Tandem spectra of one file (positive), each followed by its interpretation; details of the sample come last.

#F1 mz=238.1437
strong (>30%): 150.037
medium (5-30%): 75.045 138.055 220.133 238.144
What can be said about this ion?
The ion is C13H20NO3+. A better scan would help confirm this. Retention 180 s.

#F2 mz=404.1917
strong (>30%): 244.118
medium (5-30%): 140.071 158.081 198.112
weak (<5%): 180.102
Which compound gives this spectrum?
Ranked ion formulas (unconfirmed): C18H30NO9+ 0.69. The first would be C18H26O9 as [M+NH4]+. Assuming C18H30NO9+: main product ions: 244.118 C11H18NO5+, 198.112 C10H16NO3+, 180.102 C10H14NO2+, 158.081 C7H12NO3+. Retention 181 s.

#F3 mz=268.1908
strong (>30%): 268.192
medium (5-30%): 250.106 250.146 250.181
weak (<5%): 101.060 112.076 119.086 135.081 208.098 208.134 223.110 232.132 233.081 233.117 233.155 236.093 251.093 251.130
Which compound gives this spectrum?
C15H26NO3+; most likely C15H25NO3 as [M+H]+. No structure assigned. Retention 186 s.

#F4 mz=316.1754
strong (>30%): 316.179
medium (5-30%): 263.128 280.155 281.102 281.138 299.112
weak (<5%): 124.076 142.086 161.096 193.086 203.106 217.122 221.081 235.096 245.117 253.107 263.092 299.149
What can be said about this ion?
Mass differences fit NH3 to 299.149, H2O + NH3 to 281.138, 2 H2O to 280.155. Low-mass fragments fit 142.086 C7H12NO2+, 124.076 C7H10NO+. Retention 188 s.

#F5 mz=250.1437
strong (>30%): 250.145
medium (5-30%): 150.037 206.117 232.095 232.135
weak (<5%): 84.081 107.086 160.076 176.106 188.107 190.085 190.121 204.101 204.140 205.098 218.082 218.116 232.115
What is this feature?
Ion formula probably C14H20NO3+. Retention 188 s.

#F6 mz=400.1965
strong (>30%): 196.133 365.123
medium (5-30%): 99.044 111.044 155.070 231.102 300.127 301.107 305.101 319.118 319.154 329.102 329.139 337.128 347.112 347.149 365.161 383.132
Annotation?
Mass differences fit H2O + NH3 to 365.161. Low-mass fragments fit 155.070 C8H11O3+, 111.044 C6H7O2+, 99.044 C5H7O2+. Retention 194 s.

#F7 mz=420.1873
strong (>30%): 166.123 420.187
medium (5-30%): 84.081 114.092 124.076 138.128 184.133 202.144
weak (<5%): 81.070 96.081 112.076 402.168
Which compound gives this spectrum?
Low-mass fragments fit 166.123 C10H16NO+, 138.128 C9H16N+, 124.076 C7H10NO+, 114.092 C6H12NO+, 112.076 C6H10NO+. Ranked ion formulas (unconfirmed): C18H30NO10+ 0.28. Retention 197 s.

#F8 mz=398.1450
strong (>30%): 257.117 [C16H17O3+] 299.128 317.102 [C17H17O6+] 317.139 327.123 335.112 [C17H19O7+] 345.133 363.107 [C18H19O8+] 363.144 381.118 [C18H21O9+] 381.156 398.144 [C18H24NO9+ precursor]
medium (5-30%): 83.050 [C5H7O+] 85.029 [C4H5O2+] 99.045 [C5H7O2+] 111.044 [C6H7O2+] 243.102 [C15H15O3+] 335.150
Identity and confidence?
The ion is C18H24NO9+. (p = 0.95). Retention 201 s.

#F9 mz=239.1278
strong (>30%): 111.081 [C7H11O+] 133.101 135.081 137.060 [C8H9O2+] 149.096 151.076 [C9H11O2+] 161.096 163.075 [C10H11O2+] 175.111 177.091 [C11H13O2+] 179.106 [C11H15O2+] 193.122 [C12H17O2+] 203.106 [C13H15O2+] 221.081 221.114 239.126 [C13H19O4+ precursor]
medium (5-30%): 107.086 [C8H11+] 123.081
Identity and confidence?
C13H19O4+; most likely C13H18O4 as [M+H]+. No structure assigned. (p = 0.82). Retention 203 s.

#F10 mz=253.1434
strong (>30%): 221.117 [C13H17O3+] 253.144 [C14H21O4+ precursor]
medium (5-30%): 83.050 [C5H7O+] 99.056 105.070 [C8H9+] 107.086 [C8H11+] 119.086 [C9H11+] 133.101 147.081 [C10H11O+] 161.096 165.091 [C10H13O2+] 175.075 [C11H11O2+] 175.112 177.127 [C12H17O+] 189.090 [C12H13O2+] 211.108 235.092 235.134 [C14H19O3+]
What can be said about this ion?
C14H21O4+; most likely C14H20O4 as [M+H]+. No structure assigned. (p = 0.83). Retention 205 s.
Possible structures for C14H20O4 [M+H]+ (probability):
- CC1CCC2CC(=O)OC3OC4(C)CCC1C23O4 5%
- COC(=O)CC1=CCC2C(CC1C)OC(=O)C2C 5%
- other 90%

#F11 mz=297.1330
strong (>30%): 297.133 [C15H21O6+ precursor]
medium (5-30%): 135.081 145.101 159.117 163.075 [C10H11O2+] 173.096 177.091 [C11H13O2+] 187.112 191.106 [C12H15O2+] 201.090 [C13H13O2+] 206.080 215.107 [C14H15O2+] 219.101 233.116 261.113 [C15H17O4+] 265.120 265.156 279.124
What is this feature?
C15H21O6+; most likely C15H20O6 as [M+H]+. No structure assigned. (p = 0.94). Retention 205 s.

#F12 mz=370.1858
strong (>30%): 289.108 [C16H17O5+] 289.143 [C17H21O4+] 307.118 [C16H19O6+] 317.102 317.139 [C18H21O5+] 335.113 335.149 [C18H23O6+] 353.123 353.161 [C18H25O7+]
medium (5-30%): 85.029 [C4H5O2+] 99.045 [C5H7O2+] 111.044 [C6H7O2+] 215.107 229.122 [C15H17O2+] 247.096 271.098 [C16H15O4+] 271.132 299.128 [C18H19O4+]
Identity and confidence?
C18H28NO7+; most likely C18H24O7 as [M+NH4]+. No structure assigned. (p = 0.99). Retention 210 s.

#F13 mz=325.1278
strong (>30%): 293.150 307.120 325.128 [C16H21O7+ precursor]
medium (5-30%): 109.065 [C7H9O+] 135.081 145.101 173.096 201.091 [C13H13O2+] 209.116 219.099 237.111 243.101 247.094 261.113 [C15H17O4+] 289.109 289.145 307.161 308.115
Best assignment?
C16H21O7+; most likely C16H20O7 as [M+H]+. No structure assigned. (p = 0.81). Retention 211 s.

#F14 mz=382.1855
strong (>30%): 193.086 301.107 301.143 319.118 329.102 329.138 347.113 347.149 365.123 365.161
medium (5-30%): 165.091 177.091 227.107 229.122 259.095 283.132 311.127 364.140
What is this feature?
Mass differences fit NH3 to 365.161, H2O + NH3 to 347.149. Low-mass fragments fit 165.091 C10H13O2+. Retention 214 s.

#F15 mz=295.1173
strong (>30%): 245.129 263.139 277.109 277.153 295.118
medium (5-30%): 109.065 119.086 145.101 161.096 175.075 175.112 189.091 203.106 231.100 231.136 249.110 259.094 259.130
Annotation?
Mass differences fit C6H8O6 to 119.086. Low-mass fragments fit 119.086 C9H11+, 109.065 C7H9O+. Retention 218 s.

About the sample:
Source given for the study: environmental samples
Acquired on: Q Exactive
Preparation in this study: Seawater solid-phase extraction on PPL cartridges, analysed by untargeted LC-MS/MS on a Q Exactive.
Material: coastal sea water DOM
Extract: PPL solid-phase extraction
Study: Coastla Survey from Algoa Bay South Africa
